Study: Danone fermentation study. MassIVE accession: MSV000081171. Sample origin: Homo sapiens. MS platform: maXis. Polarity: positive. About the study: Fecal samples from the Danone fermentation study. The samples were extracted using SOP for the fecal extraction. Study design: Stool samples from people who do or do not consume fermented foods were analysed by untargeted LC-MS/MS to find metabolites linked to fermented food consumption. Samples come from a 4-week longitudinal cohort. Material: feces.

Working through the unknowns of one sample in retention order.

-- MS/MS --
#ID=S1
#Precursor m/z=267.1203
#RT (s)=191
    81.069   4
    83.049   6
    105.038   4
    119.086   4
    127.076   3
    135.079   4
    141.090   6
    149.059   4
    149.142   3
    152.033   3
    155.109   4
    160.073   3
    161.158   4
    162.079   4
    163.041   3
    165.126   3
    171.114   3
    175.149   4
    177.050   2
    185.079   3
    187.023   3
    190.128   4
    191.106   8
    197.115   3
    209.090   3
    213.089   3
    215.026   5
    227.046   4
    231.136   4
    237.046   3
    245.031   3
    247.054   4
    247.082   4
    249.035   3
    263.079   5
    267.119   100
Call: Best ion formula, uncertain: C12H20NaO5+. This scan alone may not settle the call.

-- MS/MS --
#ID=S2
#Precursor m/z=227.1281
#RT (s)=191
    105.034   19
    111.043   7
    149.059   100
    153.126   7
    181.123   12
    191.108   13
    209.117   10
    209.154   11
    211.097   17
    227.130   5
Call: C12H19O4+; most likely C12H18O4 as [M+H]+. No structure assigned. (p = 0.85).
Peaks:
  211.097: C11H15O4+ loss of CH4
  209.117: C12H17O3+ loss of H2O
  181.123: C11H17O2+ loss of CH2O2
  149.059: C9H9O2+ loss of C3H10O2
  111.043: C6H7O2+
  105.034: C7H5O+

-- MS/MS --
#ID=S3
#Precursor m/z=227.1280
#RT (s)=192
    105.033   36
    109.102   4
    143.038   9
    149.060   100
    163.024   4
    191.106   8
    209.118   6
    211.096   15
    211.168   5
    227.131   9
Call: C12H19O4+; most likely C12H18O4 as [M+H]+. No structure assigned. This scan alone may not settle the call. (p = 0.73).
Chance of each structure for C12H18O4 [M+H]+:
  13% Phomopsiketone G, CCCC(O)C1OCC2=C1C(O)CCC2=O
  12% Senkyunolide N, CCCCC1OC(=O)C2=C1CCC(O)C2O
  75% none of these
Peaks:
  211.096: C11H15O4+ loss of CH4
  191.106: C12H15O2+ loss of 2 H2O
  149.060: C9H9O2+ loss of C3H10O2
  105.033: C7H5O+

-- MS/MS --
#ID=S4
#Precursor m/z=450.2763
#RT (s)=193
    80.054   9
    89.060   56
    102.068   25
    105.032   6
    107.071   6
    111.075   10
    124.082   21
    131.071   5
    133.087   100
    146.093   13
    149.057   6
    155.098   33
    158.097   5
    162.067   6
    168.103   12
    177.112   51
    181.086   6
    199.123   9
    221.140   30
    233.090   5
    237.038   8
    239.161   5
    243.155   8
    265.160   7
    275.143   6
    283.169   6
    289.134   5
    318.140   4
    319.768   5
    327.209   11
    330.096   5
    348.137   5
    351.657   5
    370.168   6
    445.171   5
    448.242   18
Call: Small ions: 133.087 C6H13O3+, 89.060 C4H9O2+. Often a marker: 133.087 (polyethylene glycol unit), 89.060 (polyethylene glycol unit); isomers are possible.

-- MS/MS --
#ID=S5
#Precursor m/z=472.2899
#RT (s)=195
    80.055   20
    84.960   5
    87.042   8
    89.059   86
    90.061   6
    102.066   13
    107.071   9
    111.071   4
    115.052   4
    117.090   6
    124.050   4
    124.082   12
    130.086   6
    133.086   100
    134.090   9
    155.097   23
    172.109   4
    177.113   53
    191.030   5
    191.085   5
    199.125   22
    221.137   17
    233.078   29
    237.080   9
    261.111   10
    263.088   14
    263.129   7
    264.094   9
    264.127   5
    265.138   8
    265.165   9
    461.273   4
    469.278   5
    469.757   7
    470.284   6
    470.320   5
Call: Ion formula C24H42NO8+; adduct and structure open. This scan alone may not settle the call. (p = 0.91).
Peaks:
  265.165: C12H25O6+
  221.137: C10H21O5+
  191.085: C15H11+
  177.113: C8H17O4+
  133.086: C6H13O3+
  130.086: C6H12NO2+
  107.071: C4H11O3+
  89.059: C4H9O2+

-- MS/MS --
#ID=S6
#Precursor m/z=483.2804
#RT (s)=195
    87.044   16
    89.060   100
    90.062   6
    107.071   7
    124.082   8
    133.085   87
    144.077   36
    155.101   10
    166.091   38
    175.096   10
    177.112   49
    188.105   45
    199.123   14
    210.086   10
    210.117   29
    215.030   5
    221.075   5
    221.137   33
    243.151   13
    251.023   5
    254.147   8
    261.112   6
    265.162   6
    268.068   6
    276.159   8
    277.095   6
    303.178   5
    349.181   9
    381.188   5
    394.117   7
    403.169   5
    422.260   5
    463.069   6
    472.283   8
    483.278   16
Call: Small ions: 107.071 C4H11O3+, 89.060 C4H9O2+, 87.044 C4H7O2+. Often a marker: 89.060 (polyethylene glycol unit); isomers are possible.

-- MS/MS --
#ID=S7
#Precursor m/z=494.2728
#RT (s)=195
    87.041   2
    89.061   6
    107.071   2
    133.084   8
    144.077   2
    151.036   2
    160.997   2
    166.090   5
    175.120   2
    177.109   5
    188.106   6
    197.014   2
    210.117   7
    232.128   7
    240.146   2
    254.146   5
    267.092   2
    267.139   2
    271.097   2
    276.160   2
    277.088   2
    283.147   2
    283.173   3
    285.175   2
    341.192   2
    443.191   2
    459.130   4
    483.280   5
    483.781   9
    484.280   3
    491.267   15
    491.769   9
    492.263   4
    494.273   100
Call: Best ion formula, uncertain: C24H41NNaO8+. This ion alone may not settle the call.

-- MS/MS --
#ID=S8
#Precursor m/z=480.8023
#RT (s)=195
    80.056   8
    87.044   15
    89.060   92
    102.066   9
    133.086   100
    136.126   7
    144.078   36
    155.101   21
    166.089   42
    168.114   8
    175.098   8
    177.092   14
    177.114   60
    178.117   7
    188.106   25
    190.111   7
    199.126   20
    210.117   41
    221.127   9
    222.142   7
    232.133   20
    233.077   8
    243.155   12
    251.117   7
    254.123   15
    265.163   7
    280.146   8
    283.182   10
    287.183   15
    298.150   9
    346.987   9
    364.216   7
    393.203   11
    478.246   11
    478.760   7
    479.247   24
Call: Small ions: 133.086 C6H13O3+, 89.060 C4H9O2+, 87.044 C4H7O2+. Often a marker: 133.086 (polyethylene glycol unit), 89.060 (polyethylene glycol unit); isomers are possible.
